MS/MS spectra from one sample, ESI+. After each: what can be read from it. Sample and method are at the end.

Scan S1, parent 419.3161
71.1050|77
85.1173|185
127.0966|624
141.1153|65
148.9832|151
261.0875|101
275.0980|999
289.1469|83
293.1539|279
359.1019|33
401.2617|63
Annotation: Ion formula probably C26H43O4+. This scan alone may not settle the call. Much of the strong signal is not assigned to this ion. It comes off at 818 s.

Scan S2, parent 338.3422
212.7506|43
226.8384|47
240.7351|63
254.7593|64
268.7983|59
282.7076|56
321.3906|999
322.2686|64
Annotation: Ion formula C22H44NO+; adduct and structure open. This scan alone may not settle the call. Much of the strong signal is not assigned to this ion. It comes off at 819 s.

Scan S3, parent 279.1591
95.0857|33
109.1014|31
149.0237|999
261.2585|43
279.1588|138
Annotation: Tentatively Dibutyl phthalate, CCCCOC(=O)c1ccccc1C(=O)OCCCC or a related isomer (C16H22O4, [M+H]+). Confidence 0.51. It comes off at 828 s.
Structure candidates for C16H22O4 [M+H]+, most likely first: Dibutyl phthalate, CCCCOC(=O)c1ccccc1C(=O)OCCCC, p=0.51 | Diisobutyl phthalate, CC(C)COC(=O)c1ccccc1C(=O)OCC(C)C, p=0.07 | MEHP, CCCCC(CC)COC(=O)c1ccccc1C(=O)O, p=0.05 | something else, p=0.37
Peak assignments: m/z 279.1588 precursor | m/z 149.0237 C8H5O3+

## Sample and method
MS platform: LTQ Velos ETD
Sample: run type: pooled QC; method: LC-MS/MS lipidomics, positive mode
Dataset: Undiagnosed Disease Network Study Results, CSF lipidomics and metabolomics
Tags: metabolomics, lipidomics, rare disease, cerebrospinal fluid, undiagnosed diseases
